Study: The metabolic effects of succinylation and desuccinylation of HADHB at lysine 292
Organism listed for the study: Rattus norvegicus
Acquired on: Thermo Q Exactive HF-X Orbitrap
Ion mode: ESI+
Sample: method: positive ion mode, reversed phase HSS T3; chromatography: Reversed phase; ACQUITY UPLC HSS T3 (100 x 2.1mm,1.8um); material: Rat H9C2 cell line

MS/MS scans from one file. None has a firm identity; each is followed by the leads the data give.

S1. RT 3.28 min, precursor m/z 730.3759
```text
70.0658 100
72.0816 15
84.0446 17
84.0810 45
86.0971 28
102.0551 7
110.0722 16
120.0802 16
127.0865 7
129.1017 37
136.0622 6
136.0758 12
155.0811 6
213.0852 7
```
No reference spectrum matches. No formula scored well. Small ions: 136.0758 C8H10NO+, 102.0551 C4H8NO2+, 86.0971 C5H12N+, 84.0810 C5H10N+, 84.0446 C4H6NO+, 72.0816 C4H10N+, 70.0658 C4H8N+. Commonly read as 86.0971 (leucine or isoleucine immonium), 84.0810 (lysine or pipecolate immonium), 84.0446 (glutamate or glutamine fragment), though other structures fit.

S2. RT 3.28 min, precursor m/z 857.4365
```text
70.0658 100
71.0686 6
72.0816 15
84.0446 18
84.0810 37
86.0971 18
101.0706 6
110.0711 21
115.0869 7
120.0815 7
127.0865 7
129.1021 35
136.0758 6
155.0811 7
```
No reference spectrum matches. No formula scored well. Small ions: 136.0758 C8H10NO+, 115.0869 C5H11N2O+, 110.0711 C5H8N3+, 101.0706 C4H9N2O+, 86.0971 C5H12N+, 84.0810 C5H10N+, 84.0446 C4H6NO+, 72.0816 C4H10N+, 70.0658 C4H8N+. Commonly read as 110.0711 (histidine immonium), 86.0971 (leucine or isoleucine immonium), 84.0810 (lysine or pipecolate immonium), though other structures fit.

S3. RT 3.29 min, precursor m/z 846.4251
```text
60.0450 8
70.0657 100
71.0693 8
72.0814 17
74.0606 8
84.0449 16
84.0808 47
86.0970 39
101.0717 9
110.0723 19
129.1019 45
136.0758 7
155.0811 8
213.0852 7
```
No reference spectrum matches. No formula scored well. Small ions: 136.0758 C8H10NO+, 101.0717 C4H9N2O+, 86.0970 C5H12N+, 84.0808 C5H10N+, 84.0449 C4H6NO+, 74.0606 C3H8NO+, 72.0814 C4H10N+, 70.0657 C4H8N+, 60.0450 C2H6NO+. Commonly read as 86.0970 (leucine or isoleucine immonium), 84.0808 (lysine or pipecolate immonium), 84.0449 (glutamate or glutamine fragment), though other structures fit.

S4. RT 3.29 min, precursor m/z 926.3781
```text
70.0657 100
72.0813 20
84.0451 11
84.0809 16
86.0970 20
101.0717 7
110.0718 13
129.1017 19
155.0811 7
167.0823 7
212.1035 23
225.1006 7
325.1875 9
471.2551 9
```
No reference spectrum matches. No formula scored well. Small ions: 101.0717 C4H9N2O+, 86.0970 C5H12N+, 84.0809 C5H10N+, 84.0451 C4H6NO+, 72.0813 C4H10N+, 70.0657 C4H8N+. Commonly read as 84.0809 (lysine or pipecolate immonium), 70.0657 (proline immonium), though other structures fit.

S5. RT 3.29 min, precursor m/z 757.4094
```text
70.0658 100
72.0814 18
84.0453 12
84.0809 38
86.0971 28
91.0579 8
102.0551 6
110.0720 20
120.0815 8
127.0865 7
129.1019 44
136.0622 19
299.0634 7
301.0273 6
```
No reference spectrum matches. No formula scored well. Small ions: 102.0551 C4H8NO2+, 86.0971 C5H12N+, 84.0809 C5H10N+, 72.0814 C4H10N+, 70.0658 C4H8N+. Commonly read as 86.0971 (leucine or isoleucine immonium), 84.0809 (lysine or pipecolate immonium), 70.0658 (proline immonium), though other structures fit.

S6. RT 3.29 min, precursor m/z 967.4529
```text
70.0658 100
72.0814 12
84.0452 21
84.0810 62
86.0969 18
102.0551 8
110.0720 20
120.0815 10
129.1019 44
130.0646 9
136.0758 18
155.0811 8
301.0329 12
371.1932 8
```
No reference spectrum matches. No formula scored well. Small ions: 136.0758 C8H10NO+, 130.0646 C9H8N+, 102.0551 C4H8NO2+, 86.0969 C5H12N+, 84.0810 C5H10N+, 84.0452 C4H6NO+, 72.0814 C4H10N+, 70.0658 C4H8N+. Commonly read as 136.0758 (tyrosine immonium), 86.0969 (leucine or isoleucine immonium), 84.0810 (lysine or pipecolate immonium), though other structures fit.

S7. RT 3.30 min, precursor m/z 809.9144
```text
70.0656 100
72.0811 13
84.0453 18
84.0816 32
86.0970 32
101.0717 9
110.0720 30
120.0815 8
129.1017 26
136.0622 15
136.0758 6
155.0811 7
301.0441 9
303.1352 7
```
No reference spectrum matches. No formula scored well. Small ions: 136.0758 C8H10NO+, 101.0717 C4H9N2O+, 86.0970 C5H12N+, 84.0816 C5H10N+, 72.0811 C4H10N+, 70.0656 C4H8N+. Commonly read as 86.0970 (leucine or isoleucine immonium), 84.0816 (lysine or pipecolate immonium), 70.0656 (proline immonium), though other structures fit.

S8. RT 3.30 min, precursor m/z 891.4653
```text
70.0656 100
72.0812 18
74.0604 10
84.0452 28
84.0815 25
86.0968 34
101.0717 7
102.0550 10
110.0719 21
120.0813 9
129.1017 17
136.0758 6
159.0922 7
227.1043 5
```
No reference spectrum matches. No formula scored well. Small ions: 159.0922 C10H11N2+, 136.0758 C8H10NO+, 102.0550 C4H8NO2+, 101.0717 C4H9N2O+, 86.0968 C5H12N+, 84.0815 C5H10N+, 84.0452 C4H6NO+, 74.0604 C3H8NO+, 72.0812 C4H10N+, 70.0656 C4H8N+. Commonly read as 86.0968 (leucine or isoleucine immonium), 84.0815 (lysine or pipecolate immonium), 84.0452 (glutamate or glutamine fragment), though other structures fit.

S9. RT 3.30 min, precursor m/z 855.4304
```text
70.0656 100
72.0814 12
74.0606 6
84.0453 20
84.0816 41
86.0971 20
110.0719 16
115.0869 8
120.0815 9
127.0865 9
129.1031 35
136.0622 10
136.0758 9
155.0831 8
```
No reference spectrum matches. No formula scored well. Small ions: 136.0758 C8H10NO+, 115.0869 C5H11N2O+, 86.0971 C5H12N+, 84.0816 C5H10N+, 84.0453 C4H6NO+, 74.0606 C3H8NO+, 72.0814 C4H10N+, 70.0656 C4H8N+. Commonly read as 86.0971 (leucine or isoleucine immonium), 84.0816 (lysine or pipecolate immonium), 84.0453 (glutamate or glutamine fragment), though other structures fit.

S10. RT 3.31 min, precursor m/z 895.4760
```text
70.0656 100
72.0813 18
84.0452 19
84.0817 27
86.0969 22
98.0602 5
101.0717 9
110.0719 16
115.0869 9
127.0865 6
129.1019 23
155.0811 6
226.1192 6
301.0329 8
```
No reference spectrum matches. No formula scored well. Small ions: 115.0869 C5H11N2O+, 101.0717 C4H9N2O+, 98.0602 C5H8NO+, 86.0969 C5H12N+, 84.0452 C4H6NO+, 72.0813 C4H10N+, 70.0656 C4H8N+. Commonly read as 86.0969 (leucine or isoleucine immonium), 84.0452 (glutamate or glutamine fragment), 70.0656 (proline immonium), though other structures fit.

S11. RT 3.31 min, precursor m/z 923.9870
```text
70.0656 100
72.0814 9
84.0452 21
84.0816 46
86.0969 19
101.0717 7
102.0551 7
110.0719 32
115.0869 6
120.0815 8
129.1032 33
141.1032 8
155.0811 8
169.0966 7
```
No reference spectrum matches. No formula scored well. Small ions: 115.0869 C5H11N2O+, 102.0551 C4H8NO2+, 101.0717 C4H9N2O+, 86.0969 C5H12N+, 84.0816 C5H10N+, 84.0452 C4H6NO+, 72.0814 C4H10N+, 70.0656 C4H8N+. Commonly read as 86.0969 (leucine or isoleucine immonium), 84.0816 (lysine or pipecolate immonium), 84.0452 (glutamate or glutamine fragment), though other structures fit.

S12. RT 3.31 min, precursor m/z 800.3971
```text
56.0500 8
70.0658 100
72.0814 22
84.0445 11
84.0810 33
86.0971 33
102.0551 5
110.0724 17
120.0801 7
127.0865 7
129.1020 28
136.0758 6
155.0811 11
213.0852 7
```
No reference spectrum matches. No formula scored well. Small ions: 136.0758 C8H10NO+, 102.0551 C4H8NO2+, 86.0971 C5H12N+, 84.0810 C5H10N+, 84.0445 C4H6NO+, 72.0814 C4H10N+, 70.0658 C4H8N+, 56.0500 C3H6N+. Commonly read as 86.0971 (leucine or isoleucine immonium), 84.0810 (lysine or pipecolate immonium), 70.0658 (proline immonium), though other structures fit.

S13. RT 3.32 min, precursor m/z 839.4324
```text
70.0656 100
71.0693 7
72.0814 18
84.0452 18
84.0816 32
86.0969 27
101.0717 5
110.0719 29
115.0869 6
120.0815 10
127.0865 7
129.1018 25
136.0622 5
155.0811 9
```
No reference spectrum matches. No formula scored well. Small ions: 115.0869 C5H11N2O+, 101.0717 C4H9N2O+, 86.0969 C5H12N+, 84.0816 C5H10N+, 84.0452 C4H6NO+, 72.0814 C4H10N+, 70.0656 C4H8N+. Commonly read as 86.0969 (leucine or isoleucine immonium), 84.0816 (lysine or pipecolate immonium), 84.0452 (glutamate or glutamine fragment), though other structures fit.

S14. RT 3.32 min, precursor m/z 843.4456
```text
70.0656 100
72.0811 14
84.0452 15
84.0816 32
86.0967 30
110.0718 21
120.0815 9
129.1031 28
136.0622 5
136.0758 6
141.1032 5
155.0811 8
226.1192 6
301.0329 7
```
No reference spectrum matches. No formula scored well. Small ions: 136.0758 C8H10NO+, 86.0967 C5H12N+, 84.0816 C5H10N+, 84.0452 C4H6NO+, 72.0811 C4H10N+, 70.0656 C4H8N+. Commonly read as 86.0967 (leucine or isoleucine immonium), 84.0816 (lysine or pipecolate immonium), 70.0656 (proline immonium), though other structures fit.

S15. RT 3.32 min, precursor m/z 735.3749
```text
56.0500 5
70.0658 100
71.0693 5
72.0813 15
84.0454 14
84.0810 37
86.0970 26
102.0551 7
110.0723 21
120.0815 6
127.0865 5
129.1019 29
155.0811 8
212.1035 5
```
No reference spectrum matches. No formula scored well. Small ions: 102.0551 C4H8NO2+, 86.0970 C5H12N+, 84.0810 C5H10N+, 72.0813 C4H10N+, 70.0658 C4H8N+, 56.0500 C3H6N+. Commonly read as 86.0970 (leucine or isoleucine immonium), 84.0810 (lysine or pipecolate immonium), 70.0658 (proline immonium), though other structures fit.
